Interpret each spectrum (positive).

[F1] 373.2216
    (69.070 7%) C5H9+
    (81.070 5%) C6H9+
    (83.049 5%) C5H7O+
    (85.028 6%) C4H5O2+
    (95.085 16%) C7H11+
    (107.085 9%) C8H11+
    (109.065 4%) C7H9O+
    (109.101 71%) C8H13+
    (119.085 36%) C9H11+
    (121.101 10%) C9H13+
    (123.080 9%) C8H11O+
    (123.117 5%) C9H15+
    (133.101 16%) C10H13+
    (135.117 100%) C10H15+
    (136.120 7%)
    (137.096 13%) C9H13O+
    (149.132 6%) C11H17+
    (151.112 5%) C10H15O+
    (151.148 10%) C11H19+
    (175.148 54%) C13H19+ loss of C6H14O7
    (176.151 4%)
    (193.158 78%) C13H21O+ loss of C6H12O6
    (194.162 6%)
    (211.169 72%) C13H23O2+ loss of C6H10O5
    (212.172 6%)
Ion C19H33O7+, likely [M+H]+ of C19H32O7; structure open. Class: Fatty Acyls. Confidence 0.98. It comes off at 208 s.
Chance of each structure for C19H32O7 [M+H]+: CC1=CC(=O)CC(C)(C)C1CCC(C)OC1OC(CO)C(O)C(O)C1O (12%); none of these (88%)

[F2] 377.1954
    (59.049 3%) C3H7O+
    (71.049 3%) C4H7O+
    (81.070 2%) C6H9+
    (89.060 2%)
    (93.070 2%) C7H9+
    (95.049 2%) C6H7O+
    (95.085 2%) C7H11+
    (99.044 4%) C5H7O2+
    (101.060 2%) C5H9O2+
    (107.085 3%) C8H11+
    (109.065 3%) C7H9O+
    (109.101 2%) C8H13+
    (111.080 2%) C7H11O+
    (121.101 2%) C9H13+
    (123.080 3%) C8H11O+
    (125.096 6%) C8H13O+
    (127.075 2%) C7H11O2+
    (127.112 2%) C8H15O+
    (133.101 2%) C10H13+
    (135.081 2%) C9H11O+
    (149.096 2%) C10H13O+
    (153.091 2%) C9H13O2+
    (155.106 2%) C9H15O2+
    (163.111 2%) C11H15O+
    (181.049 2%) C9H9O4+ loss of C12H20O2
    (233.096 2%)
    (262.155 7%)
    (377.196 100%) C21H29O6+ (precursor)
Ion C21H29O6+, likely [M+H]+ of C21H28O6; structure open. Confidence 0.79. It comes off at 224 s.

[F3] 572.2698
    (151.075 4%) C9H11O2+
    (161.060 6%) C10H9O2+
    (163.075 20%) C10H11O2+
    (167.070 100%) C9H11O3+
    (168.073 4%)
    (177.091 5%) C11H13O2+
    (179.070 5%) C10H11O3+
    (181.049 7%) C9H9O4+
    (181.086 9%) C10H13O3+
    (193.086 27%) C11H13O3+
    (233.117 6%) C14H17O3+
    (237.112 4%) C13H17O4+
    (355.154 15%)
    (387.180 14%)
    (405.190 34%) C22H29O7+ loss of C5H13NO5
    (406.193 4%)
[M+NH4]+ of C27H38O12; a weak lead is Ssioriside, COc1cc(CC(CO)C(COC2OCC(O)C(O)C2O)Cc2cc(OC)c(O)c(OC)c2)cc(OC)c1O or something close to it. Class: Lignan glycosides. Confidence 0.69. It comes off at 204 s.
Chance of each structure for C27H38O12 [M+NH4]+: Ssioriside, COc1cc(CC(CO)C(COC2OCC(O)C(O)C2O)Cc2cc(OC)c(O)c(OC)c2)cc(OC)c1O (69%); none of these (31%)

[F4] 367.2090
    (233.115 3%) C12H18NaO3+ loss of C6H14O3
    (251.125 60%) C12H20NaO4+ loss of C6H12O2
    (252.128 5%)
    (265.141 2%) C13H22NaO4+ loss of C5H10O2
    (291.157 5%) C15H24NaO4+ loss of C3H8O2
    (293.136 7%) C14H22NaO5+ loss of C4H10O
    (309.167 16%) C15H26NaO5+ loss of C3H6O
    (349.200 11%)
    (367.209 100%) C18H32NaO6+ (precursor)
Ion C18H32NaO6+, likely [M+Na]+ of C18H32O6; structure open. Confidence 0.87. It comes off at 227 s.

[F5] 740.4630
    (87.044 19%) C4H7O2+
    (89.060 100%) C4H9O2+ (*CCOCCO)
    (131.070 6%) C6H11O3+
    (133.086 63%) C6H13O3+ (*CCOCCOCCO)
    (177.112 20%) C8H17O4+ (*CCOCCOCCOCCO)
[M+NH4]+ of C32H66O17, probably HO-PEG16-OH, OCCOCCOCCOCCOCCOCCOCCOCCOCCOCCOCCOCCOCCOCCOCCOCCO. Class: Organooxygen compounds. Confidence 0.84. It comes off at 212 s.
Chance of each structure for C32H66O17 [M+NH4]+: HO-PEG16-OH, OCCOCCOCCOCCOCCOCCOCCOCCOCCOCCOCCOCCOCCOCCOCCOCCO (84%); none of these (16%)

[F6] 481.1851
    (137.060 100%) C8H9O2+
    (138.063 5%)
    (167.070 5%) C9H11O3+
    (265.086 9%) C17H13O3+
    (285.112 12%) C17H17O4+ loss of C10H12O4
    (297.112 13%) C18H17O4+ loss of C9H12O4
    (421.164 4%) C25H25O6+ loss of C2H4O2
Ion C27H29O8+, likely [M+H]+ of C27H28O8; structure open. Confidence 0.78. It comes off at 205 s.

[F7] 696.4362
    (87.044 16%) C4H7O2+
    (89.060 100%) C4H9O2+ (*CCOCCO)
    (131.070 5%) C6H11O3+
    (133.086 60%) C6H13O3+ (*CCOCCOCCO)
    (177.112 19%) C8H17O4+ (*CCOCCOCCOCCO)
[M+NH4]+ of C30H62O16, probably HO-PEG15-OH, OCCOCCOCCOCCOCCOCCOCCOCCOCCOCCOCCOCCOCCOCCOCCO. Class: Organooxygen compounds. Confidence 0.89. It comes off at 208 s.
Chance of each structure for C30H62O16 [M+NH4]+: HO-PEG15-OH, OCCOCCOCCOCCOCCOCCOCCOCCOCCOCCOCCOCCOCCOCCOCCO (89%); none of these (11%)

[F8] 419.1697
    (107.049 6%) C7H7O+
    (159.080 5%) C11H11O+
    (167.070 41%) C9H11O3+
    (173.060 7%) C11H9O2+
    (187.075 4%) C12H11O2+
    (205.086 11%) C12H13O3+
    (217.086 14%) C13H13O3+
    (247.096 10%) C14H15O4+ loss of C8H12O4
    (291.101 5%) C19H15O3+ loss of C3H12O5
    (315.086 50%) C17H15O6+ loss of C5H12O2
    (316.090 7%)
    (323.127 5%) C20H19O4+ loss of C2H8O4
    (330.109 100%) C18H18O6+•
    (331.114 16%)
    (343.117 8%) C19H19O6+ loss of C3H8O2
    (351.122 8%) C21H19O5+ loss of CH8O3
    (369.132 5%) C21H21O6+ loss of CH6O2
    (383.148 13%) C22H23O6+ loss of 2 H2O
    (401.159 6%) C22H25O7+ loss of H2O
[M+H]+ of C22H26O8; probably syringaresinol, COc1cc(C2OCC3C(c4cc(OC)c(O)c(OC)c4)OCC23)cc(OC)c1O or a near isomer. Confidence 0.80. It comes off at 205 s.
Chance of each structure for C22H26O8 [M+H]+: syringaresinol, COc1cc(C2OCC3C(c4cc(OC)c(O)c(OC)c4)OCC23)cc(OC)c1O (43%); none of these (57%)

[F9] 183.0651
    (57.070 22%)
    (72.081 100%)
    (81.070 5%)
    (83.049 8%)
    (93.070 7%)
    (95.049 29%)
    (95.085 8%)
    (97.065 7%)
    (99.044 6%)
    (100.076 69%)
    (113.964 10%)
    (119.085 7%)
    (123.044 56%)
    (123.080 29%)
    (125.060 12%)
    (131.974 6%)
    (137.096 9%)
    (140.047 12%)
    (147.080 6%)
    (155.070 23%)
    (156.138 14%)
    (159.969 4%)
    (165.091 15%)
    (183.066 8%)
Composition C9H11O4+; not identified further. Some main peaks are unassigned, so the spectrum may be mixed. It comes off at 209 s.

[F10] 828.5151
    (87.044 22%) C4H7O2+
    (89.060 100%) C4H9O2+ (*CCOCCO)
    (131.070 6%) C6H11O3+
    (133.086 66%) C6H13O3+ (*CCOCCOCCO)
    (175.096 5%) C8H15O4+
    (177.112 21%) C8H17O4+ (*CCOCCOCCOCCO)
[M+NH4]+ of C36H74O19, probably OCCOCCOCCOCCOCCOCCOCCOCCOCCOCCOCCOCCOCCOCCOCCOCCOCCOCCO. Class: Organooxygen compounds. Confidence 0.70. It comes off at 219 s.
Chance of each structure for C36H74O19 [M+NH4]+: OCCOCCOCCOCCOCCOCCOCCOCCOCCOCCOCCOCCOCCOCCOCCOCCOCCOCCO (70%); none of these (30%)

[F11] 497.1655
    (151.039 100%) C8H7O3+
    (152.042 5%)
    (153.054 4%) C8H9O3+
    (169.049 15%) C8H9O4+
    (185.081 14%) C9H13O4+
    (295.081 9%) C14H15O7+
    (313.091 4%) C14H17O8+ loss of C9H12O4
    (349.183 5%)
[M+H]+ of C23H28O12; a weak lead is COc1cc(C(=O)OCC2OC(Oc3cc(OC)c(OC)c(OC)c3)C(O)C(O)C2O)ccc1O or something close to it. Class: Tannins. Confidence 0.53. It comes off at 224 s.
Chance of each structure for C23H28O12 [M+H]+: COc1cc(C(=O)OCC2OC(Oc3cc(OC)c(OC)c(OC)c3)C(O)C(O)C2O)ccc1O (53%); none of these (47%)

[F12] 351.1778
    (85.065 1%) C5H9O+
    (93.070 1%) C7H9+
    (95.049 1%) C6H7O+
    (99.044 2%) C5H7O2+
    (101.060 1%) C5H9O2+
    (105.033 1%) C7H5O+
    (107.049 1%) C7H7O+
    (107.085 1%) C8H11+
    (109.065 1%) C7H9O+
    (121.039 1%)
    (123.080 1%) C8H11O+
    (125.096 1%) C8H13O+
    (135.081 1%) C9H11O+
    (137.096 1%) C9H13O+
    (145.101 1%) C11H13+
    (149.096 1%) C10H13O+
    (153.091 1%) C9H13O2+ loss of C8H15NaO4
    (165.091 1%) C10H13O2+ loss of C7H15NaO4
    (183.101 1%) C10H15O3+ loss of C7H13NaO3
    (209.079 1%) C9H14NaO4+ loss of C8H14O2
    (223.130 4%) C11H20NaO3+ loss of C6H8O3
    (251.125 2%) C12H20NaO4+ loss of C5H8O2
    (283.025 1%)
    (293.172 4%) C15H26NaO4+ loss of C2H2O2
    (315.195 1%)
    (333.168 6%)
    (333.205 1%)
    (351.177 100%) C17H28NaO6+ (precursor)
Ion C17H28NaO6+, likely [M+Na]+ of C17H28O6; structure open. A better scan would help confirm this. Confidence 0.81. It comes off at 216 s.

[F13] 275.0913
    (107.049 100%) C7H7O+ hydroxybenzyl
    (169.049 18%) C8H9O4+ (*CC(=O)c1c(O)cc(O)cc1O)
    (233.078 70%)
    (234.082 15%)
    (275.091 5%) C15H15O5+ (precursor)
[M+H]+ of C15H14O5, probably phloretin, O=C(CCc1ccc(O)cc1)c1c(O)cc(O)cc1O. Class: Linear 1,3-diarylpropanoids. Confidence 0.89. It comes off at 217 s.
Chance of each structure for C15H14O5 [M+H]+: phloretin, O=C(CCc1ccc(O)cc1)c1c(O)cc(O)cc1O (89%); none of these (11%)

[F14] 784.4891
    (87.044 20%) C4H7O2+
    (89.060 100%) C4H9O2+ (*CCOCCO)
    (131.070 6%) C6H11O3+
    (133.086 60%) C6H13O3+ (*CCOCCOCCO)
    (175.096 4%) C8H15O4+
    (177.112 19%) C8H17O4+ (*CCOCCOCCOCCO)
[M+NH4]+ of C34H70O18, probably HO-PEG17-OH, OCCOCCOCCOCCOCCOCCOCCOCCOCCOCCOCCOCCOCCOCCOCCOCCOCCO. Class: Organooxygen compounds. Confidence 0.87. It comes off at 216 s.
Chance of each structure for C34H70O18 [M+NH4]+: HO-PEG17-OH, OCCOCCOCCOCCOCCOCCOCCOCCOCCOCCOCCOCCOCCOCCOCCOCCOCCO (87%); none of these (13%)

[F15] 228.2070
    (67.054 33%) C5H7+ loss of C7H19N3O
    (71.049 17%) C4H7O+ loss of C8H19N3
    (72.081 23%) C4H10N+ loss of C8H16N2O
    (81.070 16%) C6H9+ loss of C6H17N3O
    (83.085 9%) C6H11+ loss of C6H15N3O
    (85.065 11%) C5H9O+ loss of C7H17N3
    (93.070 12%) C7H9+ loss of C5H17N3O
    (95.085 51%) C7H11+ loss of C5H15N3O
    (99.044 41%)
    (99.080 9%) C6H11O+ loss of C6H15N3
    (100.112 19%) C6H14N+ loss of C6H12N2O
    (107.085 11%) C8H11+ loss of C4H15N3O
    (109.101 100%) C8H13+ loss of C4H13N3O
    (111.080 10%) C7H11O+ loss of C5H15N3
    (119.086 11%) C9H11+ loss of C3H15N3O
    (121.101 13%) C9H13+ loss of C3H13N3O
    (123.080 20%) C8H11O+ loss of C4H15N3
    (125.096 17%) C8H13O+ loss of C4H13N3
    (127.112 17%) C8H15O+ loss of C4H11N3
    (133.101 13%)
    (151.112 24%)
    (155.107 9%)
    (156.138 17%) C9H18NO+ loss of C3H8N2
    (173.117 24%)
    (183.149 17%) C10H19N2O+ loss of C2H7N
    (193.122 13%)
    (209.152 18%)
    (210.148 14%)
Best ion formula, uncertain: C12H26N3O+. The call may need more than this one scan. Confidence 0.80. It comes off at 213 s.

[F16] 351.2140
    (85.065 1%) C5H9O+
    (93.070 1%) C7H9+
    (95.049 1%) C6H7O+
    (95.086 2%) C7H11+
    (97.065 1%) C6H9O+
    (99.044 3%) C5H7O2+
    (107.085 1%) C8H11+
    (109.065 2%) C7H9O+
    (123.080 2%) C8H11O+
    (125.096 1%) C8H13O+
    (127.075 1%) C7H11O2+
    (135.080 2%) C9H11O+
    (145.101 1%) C11H13+
    (149.096 1%) C10H13O+
    (153.091 1%) C9H13O2+ loss of C9H19NaO3
    (165.091 1%) C10H13O2+ loss of C8H19NaO3
    (167.068 1%) C7H12NaO3+ loss of C11H20O2
    (205.122 1%)
    (207.135 1%) C11H20NaO2+ loss of C7H12O3
    (235.095 1%)
    (293.137 2%)
    (293.172 11%) C15H26NaO4+ loss of C3H6O
    (294.174 1%)
    (315.195 2%)
    (333.167 4%)
    (333.204 7%) C18H30NaO4+ loss of H2O
    (334.207 1%)
    (351.214 100%) C18H32NaO5+ (precursor)
Ion C18H32NaO5+, likely [M+Na]+ of C18H32O5; structure open. A better scan would help confirm this. Confidence 0.82. It comes off at 223 s.

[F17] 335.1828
    (71.049 1%) C4H7O+
    (81.070 1%) C6H9+
    (85.065 1%) C5H9O+
    (91.054 2%) C7H7+
    (93.070 1%) C7H9+
    (95.049 1%) C6H7O+
    (95.085 1%) C7H11+
    (99.044 3%) C5H7O2+
    (107.085 1%) C8H11+
    (109.028 3%) C6H5O2+
    (109.065 1%) C7H9O+
    (115.075 7%) C6H11O2+
    (119.085 1%) C9H11+
    (121.065 1%) C8H9O+
    (123.080 1%) C8H11O+
    (125.096 1%) C8H13O+
    (133.101 1%) C10H13+
    (135.080 1%) C9H11O+
    (137.060 1%) C8H9O2+ loss of C9H19NaO3
    (143.070 1%) C7H11O3+ loss of C10H17NaO2
    (181.050 1%) C9H9O4+ loss of C8H19NaO
    (191.107 1%) C12H15O2+ loss of C5H13NaO3
    (221.055 13%)
    (235.094 2%) C11H16NaO4+ loss of C6H12O
    (251.125 2%) C12H20NaO4+ loss of C5H8O
    (277.141 1%) C14H22NaO4+ loss of C3H6O
    (317.173 2%) C17H26NaO4+ loss of H2O
    (335.182 100%) C17H28NaO5+ (precursor)
Best ion formula, uncertain: C17H28NaO5+. A better scan would help confirm this. Confidence 0.82. It comes off at 227 s.
Chance of each structure for C17H28O5 [M+Na]+: Arteether, CCOC1OC2OC3(C)CCC4C(C)CCC(C1C)C24OO3 (31%); none of these (69%)

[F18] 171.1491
    (55.054 5%) C4H7+ loss of C5H12N2O
    (72.044 31%) C3H6NO+ loss of C6H13N
    (83.085 10%) C6H11+ loss of C3H8N2O
    (84.044 3%) C4H6NO+ loss of C5H13N
    (89.071 59%) C3H9N2O+ loss of C6H10
    (93.070 4%) C7H9+ loss of C2H10N2O
    (95.085 7%) C7H11+ loss of C2H8N2O
    (97.008 7%)
    (97.101 3%) C7H13+ loss of C2H6N2O
    (107.085 4%) C8H11+ loss of CH8N2O
    (109.101 4%) C8H13+ loss of CH6N2O
    (120.023 5%)
    (125.096 4%) C8H13O+ loss of CH6N2
    (130.008 7%)
    (130.050 5%)
    (130.122 3%) C7H16NO+ loss of C2H3N
    (130.966 3%)
    (137.096 4%)
    (148.018 17%)
    (148.977 9%)
    (153.091 4%)
    (155.106 14%)
    (171.149 100%) C9H19N2O+ (precursor)
Ion C9H19N2O+, likely [M+H]+ of C9H18N2O; structure open. Confidence 0.86. It comes off at 211 s.
Chance of each structure for C9H18N2O [M+H]+: 3-Cyclohexyl-1,1-dimethylurea, CN(C)C(=O)NC1CCCCC1 (46%); none of these (54%)

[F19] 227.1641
    (71.049 26%) C4H7O+ loss of C9H16O2
    (85.065 14%) C5H9O+ loss of C8H14O2
    (93.070 17%) C7H9+ loss of C6H14O3
    (95.049 15%) C6H7O+ loss of C7H16O2
    (95.085 16%) C7H11+ loss of C6H12O3
    (99.044 27%) C5H7O2+ loss of C8H16O
    (99.080 15%) C6H11O+ loss of C7H12O2
    (100.112 40%)
    (107.085 18%) C8H11+ loss of C5H12O3
    (109.101 68%) C8H13+ loss of C5H10O3
    (121.101 21%) C9H13+ loss of C4H10O3
    (123.080 44%) C8H11O+ loss of C5H12O2
    (125.096 29%) C8H13O+ loss of C5H10O2
    (127.112 31%) C8H15O+ loss of C5H8O2
    (133.101 23%) C10H13+ loss of C3H10O3
    (149.060 62%)
    (149.132 13%) C11H17+ loss of C2H6O3
    (151.112 46%) C10H15O+ loss of C3H8O2
    (155.070 16%) C8H11O3+ loss of C5H12
    (163.112 20%) C11H15O+ loss of C2H8O2
    (167.070 100%)
    (173.132 15%) C13H17+ loss of 3 H2O
    (177.055 31%)
    (191.107 24%)
    (191.143 23%) C13H19O+ loss of 2 H2O
    (209.081 28%)
    (209.117 17%)
    (209.151 40%)
Ion C13H23O3+, likely [M+H]+ of C13H22O3; structure open. Confidence 0.97. It comes off at 220 s.

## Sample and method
Source given for the study: built environment
Acquired on: Q Exactive
Preparation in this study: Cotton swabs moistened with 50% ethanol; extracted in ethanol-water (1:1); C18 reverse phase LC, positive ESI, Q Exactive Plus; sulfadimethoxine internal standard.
Setting: teaching building
Extract: 50% ethanol
Surface location: floor_addIfOfficeOrLab
Method: C18 positive ESI Q Exactive Plus
Material: metal surface swab
Data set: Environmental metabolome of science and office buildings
